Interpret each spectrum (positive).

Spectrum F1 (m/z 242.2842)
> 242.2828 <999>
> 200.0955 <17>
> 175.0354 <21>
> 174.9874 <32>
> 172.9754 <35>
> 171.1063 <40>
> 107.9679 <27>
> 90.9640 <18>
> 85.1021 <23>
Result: Tentative composition C16H36N+. Retention time: 10.7 min.

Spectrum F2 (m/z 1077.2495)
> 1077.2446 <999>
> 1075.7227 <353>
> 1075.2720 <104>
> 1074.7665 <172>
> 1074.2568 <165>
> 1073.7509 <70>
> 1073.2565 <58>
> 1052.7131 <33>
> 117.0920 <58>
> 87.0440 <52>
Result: Small ions: 87.0440 C4H7O2+. Retention time: 10.8 min.

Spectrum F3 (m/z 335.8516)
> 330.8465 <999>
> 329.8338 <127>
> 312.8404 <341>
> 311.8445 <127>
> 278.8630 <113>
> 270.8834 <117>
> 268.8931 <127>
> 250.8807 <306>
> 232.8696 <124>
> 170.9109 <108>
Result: Reads as inorganic or metal-containing ion. Confidence 0.65. Retention time: 11.2 min.

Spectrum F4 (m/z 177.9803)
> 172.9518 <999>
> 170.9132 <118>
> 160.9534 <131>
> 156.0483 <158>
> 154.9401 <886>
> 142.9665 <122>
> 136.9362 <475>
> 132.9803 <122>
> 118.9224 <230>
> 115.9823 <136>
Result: Reads as inorganic or metal-containing ion. Confidence 0.80. Retention time: 11.3 min.

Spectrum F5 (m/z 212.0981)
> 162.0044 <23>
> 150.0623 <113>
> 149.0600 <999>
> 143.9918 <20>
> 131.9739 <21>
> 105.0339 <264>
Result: Tentative composition C9H16NaO4+. What was isolated is the M+1 isotope of that ion. Retention time: 11.7 min.

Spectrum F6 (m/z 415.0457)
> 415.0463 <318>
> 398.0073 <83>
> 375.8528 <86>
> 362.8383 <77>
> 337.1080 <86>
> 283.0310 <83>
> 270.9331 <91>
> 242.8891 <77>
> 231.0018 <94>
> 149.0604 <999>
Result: Tentative composition C15H16ClN4O6S+. A better scan would help confirm this. Confidence 0.68. Retention time: 11.9 min.
Possible structures for C15H15ClN4O6S [M+H]+ (probability): CCOC(=O)c1ccccc1S(=O)(=O)NC(=O)Nc1nc(Cl)cc(OC)n1, p=0.31; other, p=0.69
Annotated peaks: 149.0604: C9H9O2+; 283.0310: C12H12ClN2O2S+ (loss of C3H4N2O4); 415.0463: C15H16ClN4O6S+ (precursor)

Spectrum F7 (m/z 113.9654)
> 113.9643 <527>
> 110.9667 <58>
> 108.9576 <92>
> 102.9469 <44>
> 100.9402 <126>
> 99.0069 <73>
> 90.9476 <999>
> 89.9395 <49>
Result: Reads as iron adduct ion (FeC2H4NO+). Confidence 0.96. Retention time: 12.8 min.

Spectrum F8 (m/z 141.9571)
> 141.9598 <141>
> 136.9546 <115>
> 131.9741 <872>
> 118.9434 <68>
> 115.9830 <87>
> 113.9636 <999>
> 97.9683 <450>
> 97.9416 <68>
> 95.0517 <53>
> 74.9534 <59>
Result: Reads as inorganic or metal-containing ion. Confidence 0.80. Retention time: 12.9 min.

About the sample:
Sample origin: Homo sapiens
Acquired on: maXis
Material: feces
Dataset: Danone fermentation study
